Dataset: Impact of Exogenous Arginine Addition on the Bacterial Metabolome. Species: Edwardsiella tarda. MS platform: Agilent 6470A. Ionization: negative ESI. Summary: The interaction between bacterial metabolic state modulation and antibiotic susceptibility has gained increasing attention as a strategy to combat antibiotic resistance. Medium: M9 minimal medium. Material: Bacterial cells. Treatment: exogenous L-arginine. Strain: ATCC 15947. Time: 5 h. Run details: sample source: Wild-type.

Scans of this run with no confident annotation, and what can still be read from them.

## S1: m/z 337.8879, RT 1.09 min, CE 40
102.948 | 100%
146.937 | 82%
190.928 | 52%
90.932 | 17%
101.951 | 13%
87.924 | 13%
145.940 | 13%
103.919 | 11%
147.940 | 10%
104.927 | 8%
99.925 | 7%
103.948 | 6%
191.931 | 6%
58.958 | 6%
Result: Reads as inorganic or metal-containing ion. (p = 0.80) The spectrum may be mixed.

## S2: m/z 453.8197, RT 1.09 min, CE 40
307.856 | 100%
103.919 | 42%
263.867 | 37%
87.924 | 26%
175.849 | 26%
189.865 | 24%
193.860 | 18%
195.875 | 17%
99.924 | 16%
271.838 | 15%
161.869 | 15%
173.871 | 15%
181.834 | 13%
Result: Reads as inorganic or metal-containing ion. (p = 0.80) The spectrum may be mixed.

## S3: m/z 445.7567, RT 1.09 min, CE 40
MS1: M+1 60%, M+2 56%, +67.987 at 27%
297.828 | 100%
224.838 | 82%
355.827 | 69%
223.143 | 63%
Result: Reads as inorganic or metal-containing ion. (p = 0.65)

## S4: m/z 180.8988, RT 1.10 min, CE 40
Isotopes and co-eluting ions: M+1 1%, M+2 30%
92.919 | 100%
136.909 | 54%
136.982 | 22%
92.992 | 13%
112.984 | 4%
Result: Reads as inorganic or metal-containing ion. (p = 0.80)

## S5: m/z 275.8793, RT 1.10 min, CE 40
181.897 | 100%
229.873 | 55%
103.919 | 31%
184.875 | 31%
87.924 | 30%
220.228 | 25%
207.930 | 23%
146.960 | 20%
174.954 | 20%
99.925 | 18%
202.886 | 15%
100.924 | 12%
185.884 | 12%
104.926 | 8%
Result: Reads as inorganic or metal-containing ion. (p = 0.80) The spectrum may be mixed.

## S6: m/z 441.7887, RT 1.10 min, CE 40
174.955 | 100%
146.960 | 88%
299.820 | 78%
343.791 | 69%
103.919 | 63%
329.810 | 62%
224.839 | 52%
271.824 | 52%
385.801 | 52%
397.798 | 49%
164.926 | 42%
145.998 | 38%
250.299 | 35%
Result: Reads as inorganic or metal-containing ion. (p = 0.65) The spectrum may be mixed.

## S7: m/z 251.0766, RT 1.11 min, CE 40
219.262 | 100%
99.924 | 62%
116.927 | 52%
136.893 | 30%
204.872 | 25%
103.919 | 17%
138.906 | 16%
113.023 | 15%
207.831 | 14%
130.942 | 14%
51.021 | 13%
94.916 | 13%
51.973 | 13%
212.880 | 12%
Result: Reads as inorganic or metal-containing ion. This scan alone may not settle the call. (p = 0.78)

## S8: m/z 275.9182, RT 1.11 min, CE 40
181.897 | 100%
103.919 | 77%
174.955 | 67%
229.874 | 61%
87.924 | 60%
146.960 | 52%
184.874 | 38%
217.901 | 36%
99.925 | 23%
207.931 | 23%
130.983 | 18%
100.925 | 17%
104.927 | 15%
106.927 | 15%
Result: Reads as inorganic or metal-containing ion. (p = 0.80) The spectrum may be mixed.

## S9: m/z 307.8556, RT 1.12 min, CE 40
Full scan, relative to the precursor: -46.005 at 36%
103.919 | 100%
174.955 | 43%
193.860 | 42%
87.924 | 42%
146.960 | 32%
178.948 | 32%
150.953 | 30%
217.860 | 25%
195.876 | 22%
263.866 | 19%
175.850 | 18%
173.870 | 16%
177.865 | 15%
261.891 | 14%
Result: Reads as inorganic or metal-containing ion. (p = 0.65)

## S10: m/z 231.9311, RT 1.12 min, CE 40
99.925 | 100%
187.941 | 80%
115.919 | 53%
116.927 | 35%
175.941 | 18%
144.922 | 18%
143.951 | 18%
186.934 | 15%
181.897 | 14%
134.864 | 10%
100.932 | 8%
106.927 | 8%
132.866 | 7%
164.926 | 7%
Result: Reads as inorganic or metal-containing ion. (p = 0.80)

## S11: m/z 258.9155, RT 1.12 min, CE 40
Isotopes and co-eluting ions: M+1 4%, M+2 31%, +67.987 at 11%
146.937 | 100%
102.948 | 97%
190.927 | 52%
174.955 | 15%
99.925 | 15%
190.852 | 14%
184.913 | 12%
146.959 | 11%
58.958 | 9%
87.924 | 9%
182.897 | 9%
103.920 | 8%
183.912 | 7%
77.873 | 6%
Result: Reads as inorganic or metal-containing ion. (p = 0.80)

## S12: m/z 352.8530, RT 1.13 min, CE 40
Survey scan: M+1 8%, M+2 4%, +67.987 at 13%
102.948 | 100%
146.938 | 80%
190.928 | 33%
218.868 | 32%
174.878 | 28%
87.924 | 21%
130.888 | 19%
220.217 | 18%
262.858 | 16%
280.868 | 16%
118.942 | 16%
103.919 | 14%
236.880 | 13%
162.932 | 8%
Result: Reads as inorganic or metal-containing ion. (p = 0.80)

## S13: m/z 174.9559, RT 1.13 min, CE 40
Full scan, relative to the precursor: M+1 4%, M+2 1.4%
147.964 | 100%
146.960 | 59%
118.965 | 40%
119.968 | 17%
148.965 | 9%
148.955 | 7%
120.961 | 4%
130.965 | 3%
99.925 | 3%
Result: Reads as inorganic or metal-containing ion. (p = 0.80)

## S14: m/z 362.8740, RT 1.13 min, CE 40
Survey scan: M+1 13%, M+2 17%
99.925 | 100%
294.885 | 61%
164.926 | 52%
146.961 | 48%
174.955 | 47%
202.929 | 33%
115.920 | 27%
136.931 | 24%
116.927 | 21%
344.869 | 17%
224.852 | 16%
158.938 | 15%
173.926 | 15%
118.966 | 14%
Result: Reads as inorganic or metal-containing ion. This scan alone may not settle the call. (p = 0.78)

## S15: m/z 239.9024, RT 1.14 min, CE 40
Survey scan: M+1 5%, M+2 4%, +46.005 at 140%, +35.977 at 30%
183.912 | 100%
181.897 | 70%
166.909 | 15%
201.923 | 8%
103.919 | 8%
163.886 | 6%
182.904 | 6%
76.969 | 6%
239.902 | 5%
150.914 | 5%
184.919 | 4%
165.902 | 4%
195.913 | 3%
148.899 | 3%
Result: Reads as inorganic or metal-containing ion. (p = 0.80)

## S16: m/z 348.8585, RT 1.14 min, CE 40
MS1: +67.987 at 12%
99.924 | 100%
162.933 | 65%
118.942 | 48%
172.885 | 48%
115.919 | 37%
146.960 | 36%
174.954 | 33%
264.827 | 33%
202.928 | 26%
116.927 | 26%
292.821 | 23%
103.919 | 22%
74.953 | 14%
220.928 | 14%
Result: Reads as inorganic or metal-containing ion. This scan alone may not settle the call. (p = 0.78)

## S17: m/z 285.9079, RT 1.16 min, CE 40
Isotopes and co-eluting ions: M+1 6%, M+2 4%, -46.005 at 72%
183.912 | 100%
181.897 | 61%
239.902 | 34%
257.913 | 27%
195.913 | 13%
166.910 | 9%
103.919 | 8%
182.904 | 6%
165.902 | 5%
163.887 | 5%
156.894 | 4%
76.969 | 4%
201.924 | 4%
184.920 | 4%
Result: Reads as inorganic or metal-containing ion. (p = 0.80)

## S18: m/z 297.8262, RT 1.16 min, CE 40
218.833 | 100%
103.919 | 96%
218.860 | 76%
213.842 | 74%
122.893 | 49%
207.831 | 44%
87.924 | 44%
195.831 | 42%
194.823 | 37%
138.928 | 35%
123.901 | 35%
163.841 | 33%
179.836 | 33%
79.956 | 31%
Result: Reads as inorganic or metal-containing ion. (p = 0.65)

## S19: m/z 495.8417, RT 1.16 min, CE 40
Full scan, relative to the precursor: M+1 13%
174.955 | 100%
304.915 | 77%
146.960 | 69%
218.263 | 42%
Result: Reads as inorganic or metal-containing ion. (p = 0.65)

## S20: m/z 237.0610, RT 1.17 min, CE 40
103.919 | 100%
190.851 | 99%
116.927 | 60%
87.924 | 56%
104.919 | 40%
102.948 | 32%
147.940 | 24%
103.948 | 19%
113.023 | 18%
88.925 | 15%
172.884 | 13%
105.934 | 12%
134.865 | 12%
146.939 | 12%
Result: Reads as inorganic or metal-containing ion. (p = 0.80) The spectrum may be mixed.

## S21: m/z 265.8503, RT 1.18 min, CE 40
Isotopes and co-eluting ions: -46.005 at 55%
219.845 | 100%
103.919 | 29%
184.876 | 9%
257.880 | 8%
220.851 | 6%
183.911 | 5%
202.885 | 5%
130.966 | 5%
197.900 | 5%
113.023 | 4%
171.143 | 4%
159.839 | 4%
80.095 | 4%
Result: Reads as inorganic or metal-containing ion. (p = 0.80)

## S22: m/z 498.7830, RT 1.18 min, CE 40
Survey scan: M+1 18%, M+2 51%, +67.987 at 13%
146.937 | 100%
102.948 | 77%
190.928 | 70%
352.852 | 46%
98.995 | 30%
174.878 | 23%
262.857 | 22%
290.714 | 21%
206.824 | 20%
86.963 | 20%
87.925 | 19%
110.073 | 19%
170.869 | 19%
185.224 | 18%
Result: Reads as inorganic or metal-containing ion. (p = 0.80)

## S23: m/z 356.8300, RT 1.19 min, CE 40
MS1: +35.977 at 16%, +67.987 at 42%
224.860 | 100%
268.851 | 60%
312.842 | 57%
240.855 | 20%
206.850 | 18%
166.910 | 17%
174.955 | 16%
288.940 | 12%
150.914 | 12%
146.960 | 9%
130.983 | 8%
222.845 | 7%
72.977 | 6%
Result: Reads as inorganic or metal-containing ion. (p = 0.80)

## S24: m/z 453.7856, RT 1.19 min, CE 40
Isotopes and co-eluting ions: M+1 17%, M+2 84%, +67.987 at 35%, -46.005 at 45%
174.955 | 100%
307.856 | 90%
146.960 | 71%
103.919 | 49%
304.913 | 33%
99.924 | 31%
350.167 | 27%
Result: Reads as inorganic or metal-containing ion. (p = 0.80)

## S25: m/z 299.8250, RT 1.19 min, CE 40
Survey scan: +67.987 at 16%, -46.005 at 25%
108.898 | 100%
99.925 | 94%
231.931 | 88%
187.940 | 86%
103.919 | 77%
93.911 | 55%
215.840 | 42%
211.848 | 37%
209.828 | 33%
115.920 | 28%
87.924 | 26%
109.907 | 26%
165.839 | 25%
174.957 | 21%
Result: Reads as inorganic or metal-containing ion. (p = 0.80)

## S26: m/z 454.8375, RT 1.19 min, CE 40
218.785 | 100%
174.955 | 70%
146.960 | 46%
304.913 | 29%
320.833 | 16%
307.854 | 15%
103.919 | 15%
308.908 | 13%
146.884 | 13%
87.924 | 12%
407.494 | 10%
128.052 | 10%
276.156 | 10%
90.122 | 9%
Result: Reads as inorganic or metal-containing ion. (p = 0.65) The spectrum may be mixed.

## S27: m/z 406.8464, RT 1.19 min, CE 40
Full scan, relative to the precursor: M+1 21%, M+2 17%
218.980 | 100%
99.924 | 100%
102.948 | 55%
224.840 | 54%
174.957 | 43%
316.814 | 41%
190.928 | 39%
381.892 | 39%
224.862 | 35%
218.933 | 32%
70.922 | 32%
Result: Reads as inorganic or metal-containing ion. (p = 0.65)

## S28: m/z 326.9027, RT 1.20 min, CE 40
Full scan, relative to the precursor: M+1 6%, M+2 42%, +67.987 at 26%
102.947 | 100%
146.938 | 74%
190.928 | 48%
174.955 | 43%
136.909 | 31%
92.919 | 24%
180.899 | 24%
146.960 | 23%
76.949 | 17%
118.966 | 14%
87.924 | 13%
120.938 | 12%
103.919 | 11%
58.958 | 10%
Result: Reads as inorganic or metal-containing ion. (p = 0.80)

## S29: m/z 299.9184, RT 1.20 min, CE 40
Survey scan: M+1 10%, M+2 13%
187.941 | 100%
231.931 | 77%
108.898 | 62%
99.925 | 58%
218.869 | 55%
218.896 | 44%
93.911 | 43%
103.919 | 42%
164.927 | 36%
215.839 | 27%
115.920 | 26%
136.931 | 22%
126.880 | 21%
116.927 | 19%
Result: Reads as inorganic or metal-containing ion. (p = 0.80)
